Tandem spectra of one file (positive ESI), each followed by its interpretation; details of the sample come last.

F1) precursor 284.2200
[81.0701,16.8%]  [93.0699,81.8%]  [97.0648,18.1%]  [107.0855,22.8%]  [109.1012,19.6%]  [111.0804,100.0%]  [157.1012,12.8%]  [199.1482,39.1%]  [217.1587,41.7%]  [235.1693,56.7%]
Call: By mass alone: 107.0855 C8H11+, 81.0701 C6H9+. It comes off at 803 s.

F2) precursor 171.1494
[83.0857,7.8%] [C6H11+ (loss of C3H8N2O)]  [88.9528,44.7%]  [89.0711,68.1%] [C3H9N2O+ (loss of C6H10)]  [106.9630,6.5%]  [124.9737,2.5%]  [147.9895,2.2%]  [171.1495,100.0%] [C9H19N2O+ (precursor)]
Call: Ion C9H19N2O+, likely [M+H]+ of C9H18N2O; structure open. Confidence 0.81. It comes off at 916 s.

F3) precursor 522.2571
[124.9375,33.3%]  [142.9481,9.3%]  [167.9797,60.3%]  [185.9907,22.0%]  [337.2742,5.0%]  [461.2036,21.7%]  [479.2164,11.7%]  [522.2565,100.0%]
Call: Candidate ion formulas, none certain: C24H46NO5P2S+ 0.13. It comes off at 938 s.

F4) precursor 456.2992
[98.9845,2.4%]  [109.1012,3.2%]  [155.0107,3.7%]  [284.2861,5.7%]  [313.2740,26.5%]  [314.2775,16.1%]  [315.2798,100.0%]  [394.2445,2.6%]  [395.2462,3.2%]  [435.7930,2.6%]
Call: Ion formula probably C21H45NO7P+. The selected precursor is its M+2 isotope peak. Confidence 0.69. It comes off at 975 s.

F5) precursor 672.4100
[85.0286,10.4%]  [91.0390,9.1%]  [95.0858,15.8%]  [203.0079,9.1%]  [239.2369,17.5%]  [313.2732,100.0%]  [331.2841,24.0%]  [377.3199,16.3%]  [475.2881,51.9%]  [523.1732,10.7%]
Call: Candidate ion formulas, none certain: C38H58NO9+ 0.31. By mass alone: 95.0858 C7H11+, 91.0390 C3H7O3+, 85.0286 C4H5O2+. It comes off at 966 s.

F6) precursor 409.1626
[80.9477,2.2%]  [153.0545,13.2%] [C8H9O3+]  [195.2481,1.5%]  [318.0659,1.6%]  [409.1624,100.0%] [C22H26NaO6+ (precursor)]
Call: Ion formula probably C22H26NaO6+. Confidence 0.59. It comes off at 810 s.

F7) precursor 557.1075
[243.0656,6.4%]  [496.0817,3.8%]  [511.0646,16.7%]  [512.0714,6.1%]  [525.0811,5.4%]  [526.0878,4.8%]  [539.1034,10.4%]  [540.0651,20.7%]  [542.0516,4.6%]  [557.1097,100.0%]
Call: Mass differences fit CH4O to 525.0811, C2H6O to 511.0646. It comes off at 912 s.

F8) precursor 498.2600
[79.9333,3.0%]  [120.9665,7.0%]  [137.1277,2.9%]  [176.9931,4.2%] [C3H7NaO5P+]  [195.0032,14.1%] [C3H9NaO6P+]  [335.2580,16.9%] [C21H35O3+ (loss of C2H7NNaO4P)]  [345.8033,3.6%]  [437.2064,21.3%] [C21H35NaO6P+ (loss of C2H7NO)]  [455.2171,100.0%] [C21H37NaO7P+ (loss of C2H5N)]  [498.2611,17.5%] [C23H42NNaO7P+ (precursor)]
Call: A weak lead: LPE 18:3, C23H42NO7P, [M+Na]+. Confidence 0.63. It comes off at 909 s.

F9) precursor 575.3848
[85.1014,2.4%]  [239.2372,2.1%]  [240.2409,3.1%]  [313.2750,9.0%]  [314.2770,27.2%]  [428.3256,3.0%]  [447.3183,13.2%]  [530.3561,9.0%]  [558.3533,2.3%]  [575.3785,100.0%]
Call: By mass alone: 85.1014 C6H13+. It comes off at 986 s.

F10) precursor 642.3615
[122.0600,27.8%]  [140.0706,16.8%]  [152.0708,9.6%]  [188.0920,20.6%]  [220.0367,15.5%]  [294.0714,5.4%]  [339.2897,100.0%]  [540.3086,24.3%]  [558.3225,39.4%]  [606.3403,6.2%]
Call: By mass alone: 152.0708 C8H10NO2+, 140.0706 C7H10NO2+, 122.0600 C7H8NO+. It comes off at 974 s.

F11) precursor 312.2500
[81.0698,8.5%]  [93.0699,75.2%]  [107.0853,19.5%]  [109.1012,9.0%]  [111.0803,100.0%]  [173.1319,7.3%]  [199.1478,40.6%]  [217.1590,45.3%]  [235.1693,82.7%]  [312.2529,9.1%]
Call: By mass alone: 109.1012 C8H13+, 107.0853 C8H11+, 93.0699 C7H9+, 81.0698 C6H9+. It comes off at 802 s.

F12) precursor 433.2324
[81.0700,50.8%] [C6H9+]  [93.0699,33.3%] [C7H9+]  [98.9842,80.1%] [H4O4P+]  [107.0853,35.4%] [C8H11+]  [121.1013,36.6%] [C9H13+]  [149.1327,31.9%] [C11H17+]  [155.0103,58.1%] [C3H8O5P+]  [243.2111,47.1%] [C18H27+ (loss of C3H11O7P)]  [261.2215,100.0%] [C18H29O+ (loss of C3H9O6P)]  [335.2582,63.3%] [C21H35O3+ (loss of H3PO4)]
Call: Ion C21H38O7P+, likely [M+H]+ of C21H37O7P; structure open. Class: Glycerophospholipids. Confidence 0.90. It comes off at 967 s.

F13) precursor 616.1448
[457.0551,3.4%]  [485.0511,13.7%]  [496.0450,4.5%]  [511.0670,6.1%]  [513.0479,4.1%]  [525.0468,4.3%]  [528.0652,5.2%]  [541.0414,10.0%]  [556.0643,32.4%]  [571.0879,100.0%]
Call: Candidate ion formulas, none certain: C32H26NO12+ 0.36. Mass differences fit C2H7N to 571.0879. It comes off at 870 s.

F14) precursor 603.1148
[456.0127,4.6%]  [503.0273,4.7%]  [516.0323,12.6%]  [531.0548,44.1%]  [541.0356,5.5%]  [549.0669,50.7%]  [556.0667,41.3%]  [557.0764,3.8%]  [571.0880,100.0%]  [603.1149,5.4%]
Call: Candidate ion formulas, none certain: C31H23O13+ 0.74. If right, neutral C31H22O13, [M+H]+. Assuming C31H23O13+: peaks explained: 571.0880 C30H19O12+, 549.0669 C27H17O13+, 531.0548 C27H15O12+. Mass differences fit CH4O to 571.0880. It comes off at 937 s.

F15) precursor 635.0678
[175.0397,13.9%] [C10H7O3+]  [247.0238,75.6%] [C12H7O6+]  [261.0392,48.2%] [C13H9O6+]  [271.0585,5.4%]  [273.0388,10.5%] [C14H9O6+]  [275.0189,5.6%] [C13H7O7+]  [283.0229,12.9%]  [301.0338,10.8%] [C15H9O7+]  [315.0496,40.8%] [C16H11O7+]  [329.0291,100.0%] [C16H9O8+]
Call: Ion formula probably C30H19O16+. Confidence 0.62. It comes off at 944 s.

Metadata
Species: Fusarium culmorum
Mass spectrometer: Q-Exactive
Preparation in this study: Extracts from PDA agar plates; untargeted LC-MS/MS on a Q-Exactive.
This injection: treatment: monoculture; medium: PDA agar
Study: Fusarium - Serratia Interaction
Repository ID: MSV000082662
